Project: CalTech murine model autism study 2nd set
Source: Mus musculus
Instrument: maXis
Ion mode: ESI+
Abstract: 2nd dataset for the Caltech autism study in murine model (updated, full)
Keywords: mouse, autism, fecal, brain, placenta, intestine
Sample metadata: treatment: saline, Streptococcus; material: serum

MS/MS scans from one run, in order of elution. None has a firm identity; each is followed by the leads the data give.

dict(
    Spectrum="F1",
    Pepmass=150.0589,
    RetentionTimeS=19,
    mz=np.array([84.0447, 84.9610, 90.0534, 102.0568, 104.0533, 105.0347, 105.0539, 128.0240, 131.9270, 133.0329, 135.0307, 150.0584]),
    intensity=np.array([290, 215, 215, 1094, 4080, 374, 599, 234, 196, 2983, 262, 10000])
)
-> [M+H]+ of C5H11NO2S, probably Methionine, CSCCC(N)C(=O)O. Class: Carboxylic acids and derivatives. A better scan would help confirm this. (p = 0.85).
Fragment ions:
  150.0584 = C5H12NO2S+ (precursor)
  133.0329 = C5H9O2S+ loss of NH3
  104.0533 = C4H10NS+ loss of CH2O2
  84.0447 = C4H6NO+ loss of CH6OS
Candidates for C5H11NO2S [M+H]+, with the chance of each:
  0.85 Methionine, CSCCC(N)C(=O)O
  0.15 something else

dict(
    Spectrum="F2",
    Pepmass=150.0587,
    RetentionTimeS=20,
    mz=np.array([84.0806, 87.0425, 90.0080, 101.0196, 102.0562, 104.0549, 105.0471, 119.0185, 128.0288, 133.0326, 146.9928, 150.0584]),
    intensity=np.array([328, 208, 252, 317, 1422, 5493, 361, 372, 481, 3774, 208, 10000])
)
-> Ion formula C5H12NO2S+; adduct and structure open. A better scan would help confirm this.

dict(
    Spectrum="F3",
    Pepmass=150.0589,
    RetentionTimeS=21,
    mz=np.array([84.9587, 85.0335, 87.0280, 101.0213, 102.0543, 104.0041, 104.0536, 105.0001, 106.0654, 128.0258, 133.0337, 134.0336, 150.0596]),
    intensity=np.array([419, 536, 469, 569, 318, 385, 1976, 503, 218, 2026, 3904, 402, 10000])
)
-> Ion formula C5H12NO2S+; adduct and structure open. A better scan would help confirm this.

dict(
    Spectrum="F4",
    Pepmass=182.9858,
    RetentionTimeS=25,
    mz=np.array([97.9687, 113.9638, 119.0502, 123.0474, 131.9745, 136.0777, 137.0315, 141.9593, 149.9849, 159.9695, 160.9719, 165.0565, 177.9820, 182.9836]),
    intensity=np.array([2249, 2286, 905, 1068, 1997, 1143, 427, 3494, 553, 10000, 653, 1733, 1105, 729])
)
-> Reads as inorganic or metal-containing ion. (p = 0.80)

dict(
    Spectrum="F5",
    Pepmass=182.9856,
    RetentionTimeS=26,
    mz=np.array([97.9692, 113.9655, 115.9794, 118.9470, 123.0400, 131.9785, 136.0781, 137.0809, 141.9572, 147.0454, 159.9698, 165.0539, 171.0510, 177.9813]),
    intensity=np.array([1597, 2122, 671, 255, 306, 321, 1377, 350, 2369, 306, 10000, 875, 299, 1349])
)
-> Reads as inorganic or metal-containing ion. (p = 0.80)

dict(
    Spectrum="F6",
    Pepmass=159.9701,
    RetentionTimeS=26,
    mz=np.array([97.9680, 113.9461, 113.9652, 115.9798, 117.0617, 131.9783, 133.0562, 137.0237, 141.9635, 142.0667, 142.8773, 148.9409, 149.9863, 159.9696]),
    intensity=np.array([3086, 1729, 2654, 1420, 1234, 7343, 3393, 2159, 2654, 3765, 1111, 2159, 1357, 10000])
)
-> Tentative composition C4H2NO4S+. A better scan would help confirm this.

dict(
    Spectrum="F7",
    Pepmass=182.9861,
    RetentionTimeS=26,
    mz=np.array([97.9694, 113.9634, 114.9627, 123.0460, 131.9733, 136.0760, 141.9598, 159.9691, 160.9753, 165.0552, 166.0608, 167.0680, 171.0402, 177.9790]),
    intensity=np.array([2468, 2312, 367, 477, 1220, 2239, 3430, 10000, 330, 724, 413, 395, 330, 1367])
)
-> Reads as inorganic or metal-containing ion. (p = 0.80)

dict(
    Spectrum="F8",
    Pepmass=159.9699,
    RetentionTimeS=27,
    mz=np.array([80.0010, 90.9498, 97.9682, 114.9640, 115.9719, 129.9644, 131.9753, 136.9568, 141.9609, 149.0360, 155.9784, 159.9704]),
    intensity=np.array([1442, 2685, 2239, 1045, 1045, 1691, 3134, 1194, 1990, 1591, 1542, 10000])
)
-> Tentative composition C4H2NO4S+.

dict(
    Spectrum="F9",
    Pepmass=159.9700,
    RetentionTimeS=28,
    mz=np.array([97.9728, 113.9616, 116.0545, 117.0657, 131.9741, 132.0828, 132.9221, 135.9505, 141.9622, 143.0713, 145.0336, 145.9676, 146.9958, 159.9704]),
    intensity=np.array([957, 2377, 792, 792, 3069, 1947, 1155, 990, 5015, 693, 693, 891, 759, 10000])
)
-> Tentative composition C4H2NO4S+. A better scan would help confirm this.

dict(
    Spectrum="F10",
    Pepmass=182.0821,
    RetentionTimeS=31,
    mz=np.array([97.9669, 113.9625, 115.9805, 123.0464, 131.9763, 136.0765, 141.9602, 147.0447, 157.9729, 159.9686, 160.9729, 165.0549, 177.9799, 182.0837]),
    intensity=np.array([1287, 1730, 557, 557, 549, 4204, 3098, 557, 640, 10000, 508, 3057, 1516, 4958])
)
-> Ion formula C9H12NO3+; adduct and structure open. Much of the strong signal is not assigned to this ion.

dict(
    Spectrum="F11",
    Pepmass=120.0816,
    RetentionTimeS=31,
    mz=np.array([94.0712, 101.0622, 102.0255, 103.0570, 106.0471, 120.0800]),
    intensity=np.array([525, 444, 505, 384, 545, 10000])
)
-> Tentative composition C8H10N+. A better scan would help confirm this.

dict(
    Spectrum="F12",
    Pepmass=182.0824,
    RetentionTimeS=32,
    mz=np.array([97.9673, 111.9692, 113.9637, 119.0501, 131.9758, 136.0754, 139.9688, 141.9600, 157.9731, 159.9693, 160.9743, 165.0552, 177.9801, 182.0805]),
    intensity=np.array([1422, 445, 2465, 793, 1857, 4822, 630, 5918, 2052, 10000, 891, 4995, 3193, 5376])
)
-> Ion formula C9H12NO3+; adduct and structure open. Much of the strong signal is not assigned to this ion.

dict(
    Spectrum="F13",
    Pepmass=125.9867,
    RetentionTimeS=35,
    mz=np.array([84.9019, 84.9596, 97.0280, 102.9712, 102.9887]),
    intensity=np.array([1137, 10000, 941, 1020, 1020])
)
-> Reads as inorganic or metal-containing ion. A better scan would help confirm this. (p = 0.73)

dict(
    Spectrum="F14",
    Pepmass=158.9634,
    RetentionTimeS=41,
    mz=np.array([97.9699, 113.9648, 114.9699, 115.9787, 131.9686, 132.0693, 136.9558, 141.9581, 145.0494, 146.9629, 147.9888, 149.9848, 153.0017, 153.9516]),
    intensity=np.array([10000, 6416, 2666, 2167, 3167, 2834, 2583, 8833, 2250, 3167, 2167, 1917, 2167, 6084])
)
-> Reads as inorganic or metal-containing ion. A better scan would help confirm this. (p = 0.58)

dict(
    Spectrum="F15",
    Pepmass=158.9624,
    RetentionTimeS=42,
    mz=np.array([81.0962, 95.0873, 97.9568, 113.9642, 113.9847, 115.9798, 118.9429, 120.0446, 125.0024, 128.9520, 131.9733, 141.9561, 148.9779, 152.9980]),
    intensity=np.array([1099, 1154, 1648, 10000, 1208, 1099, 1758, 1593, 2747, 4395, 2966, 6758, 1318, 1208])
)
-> Reads as inorganic or metal-containing ion. A better scan would help confirm this. (p = 0.63)

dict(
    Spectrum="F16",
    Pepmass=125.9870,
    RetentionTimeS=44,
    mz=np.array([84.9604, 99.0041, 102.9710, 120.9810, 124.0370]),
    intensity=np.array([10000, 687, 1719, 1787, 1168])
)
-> Reads as inorganic or metal-containing ion. (p = 0.80)

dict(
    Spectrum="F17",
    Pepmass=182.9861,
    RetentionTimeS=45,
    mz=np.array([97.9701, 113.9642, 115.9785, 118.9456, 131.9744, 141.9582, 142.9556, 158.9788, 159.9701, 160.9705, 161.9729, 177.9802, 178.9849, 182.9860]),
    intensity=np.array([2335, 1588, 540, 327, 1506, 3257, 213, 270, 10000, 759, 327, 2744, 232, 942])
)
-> Reads as inorganic or metal-containing ion. (p = 0.80)

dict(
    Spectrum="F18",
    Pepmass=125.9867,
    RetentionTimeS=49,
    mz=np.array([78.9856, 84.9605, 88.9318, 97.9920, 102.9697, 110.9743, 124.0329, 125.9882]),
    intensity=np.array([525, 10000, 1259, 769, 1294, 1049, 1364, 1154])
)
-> Reads as inorganic or metal-containing ion. (p = 0.80)

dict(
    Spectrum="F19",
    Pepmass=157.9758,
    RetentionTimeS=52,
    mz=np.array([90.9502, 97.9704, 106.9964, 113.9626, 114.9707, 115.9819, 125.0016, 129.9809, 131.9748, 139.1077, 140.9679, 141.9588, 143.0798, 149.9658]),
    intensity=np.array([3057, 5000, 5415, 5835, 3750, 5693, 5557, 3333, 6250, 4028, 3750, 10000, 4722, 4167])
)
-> Precursor loses CO to 129.9809, HNCO to 114.9707.

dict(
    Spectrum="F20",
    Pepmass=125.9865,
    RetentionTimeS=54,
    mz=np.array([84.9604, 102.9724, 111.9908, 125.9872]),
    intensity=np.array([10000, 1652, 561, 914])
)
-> Probably not a sample metabolite as such: calcium adduct ion, CaC3H4NO2+. (p = 0.85)

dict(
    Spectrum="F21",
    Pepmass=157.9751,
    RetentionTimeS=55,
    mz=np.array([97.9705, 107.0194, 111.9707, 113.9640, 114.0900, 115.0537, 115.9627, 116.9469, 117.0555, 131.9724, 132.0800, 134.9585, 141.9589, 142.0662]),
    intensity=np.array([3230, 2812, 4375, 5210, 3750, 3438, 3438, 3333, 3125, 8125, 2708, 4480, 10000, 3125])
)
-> Precursor loses CH2O2 to 111.9707.

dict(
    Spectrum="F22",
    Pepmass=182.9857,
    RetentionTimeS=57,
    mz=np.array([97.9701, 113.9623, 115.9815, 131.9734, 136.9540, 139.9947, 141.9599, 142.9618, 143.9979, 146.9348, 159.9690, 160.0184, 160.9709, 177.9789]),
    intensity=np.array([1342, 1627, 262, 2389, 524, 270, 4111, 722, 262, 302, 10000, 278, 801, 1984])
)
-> Reads as inorganic or metal-containing ion. (p = 0.80)

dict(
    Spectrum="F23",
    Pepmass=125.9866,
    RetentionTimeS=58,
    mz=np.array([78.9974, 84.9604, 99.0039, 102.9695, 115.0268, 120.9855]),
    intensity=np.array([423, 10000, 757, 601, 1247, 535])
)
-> Probably not a sample metabolite as such: calcium adduct ion, CaC3H4NO2+. A better scan would help confirm this. (p = 0.77)

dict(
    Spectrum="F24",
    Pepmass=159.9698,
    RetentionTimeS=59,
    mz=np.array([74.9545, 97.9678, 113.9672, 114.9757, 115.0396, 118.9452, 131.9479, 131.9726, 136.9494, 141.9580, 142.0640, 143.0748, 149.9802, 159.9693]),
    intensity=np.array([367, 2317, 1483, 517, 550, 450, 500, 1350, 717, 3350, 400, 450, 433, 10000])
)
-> Reads as inorganic or metal-containing ion. (p = 0.80)

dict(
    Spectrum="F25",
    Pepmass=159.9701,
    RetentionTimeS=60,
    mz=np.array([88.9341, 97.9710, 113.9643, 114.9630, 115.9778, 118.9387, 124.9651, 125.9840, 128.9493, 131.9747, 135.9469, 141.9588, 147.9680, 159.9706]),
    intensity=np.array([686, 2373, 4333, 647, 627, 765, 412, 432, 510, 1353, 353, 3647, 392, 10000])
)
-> Reads as inorganic or metal-containing ion. (p = 0.80)

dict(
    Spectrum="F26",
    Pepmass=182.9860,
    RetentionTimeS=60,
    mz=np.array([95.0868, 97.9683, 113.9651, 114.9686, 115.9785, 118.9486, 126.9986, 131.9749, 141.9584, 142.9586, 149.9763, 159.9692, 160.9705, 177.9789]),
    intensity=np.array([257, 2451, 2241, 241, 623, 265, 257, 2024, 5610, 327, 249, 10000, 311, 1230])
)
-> Reads as inorganic or metal-containing ion. (p = 0.80)

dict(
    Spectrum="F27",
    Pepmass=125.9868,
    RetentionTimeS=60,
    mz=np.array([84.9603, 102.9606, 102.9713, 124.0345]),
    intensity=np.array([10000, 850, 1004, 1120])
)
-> Probably not a sample metabolite as such: calcium adduct ion, CaC3H4NO2+. A better scan would help confirm this. (p = 0.77)

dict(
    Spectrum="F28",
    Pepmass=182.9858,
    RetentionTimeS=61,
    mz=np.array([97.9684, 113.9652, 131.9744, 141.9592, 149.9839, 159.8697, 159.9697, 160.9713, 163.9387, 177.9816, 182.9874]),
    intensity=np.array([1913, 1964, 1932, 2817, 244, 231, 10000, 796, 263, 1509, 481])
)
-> Reads as inorganic or metal-containing ion. (p = 0.80)

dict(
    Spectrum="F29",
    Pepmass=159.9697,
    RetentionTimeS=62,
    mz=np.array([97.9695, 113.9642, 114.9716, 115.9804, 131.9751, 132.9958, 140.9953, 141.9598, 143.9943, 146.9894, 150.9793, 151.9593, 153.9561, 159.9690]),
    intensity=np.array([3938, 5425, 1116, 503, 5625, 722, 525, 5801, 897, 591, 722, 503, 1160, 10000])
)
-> Reads as inorganic or metal-containing ion. (p = 0.80)
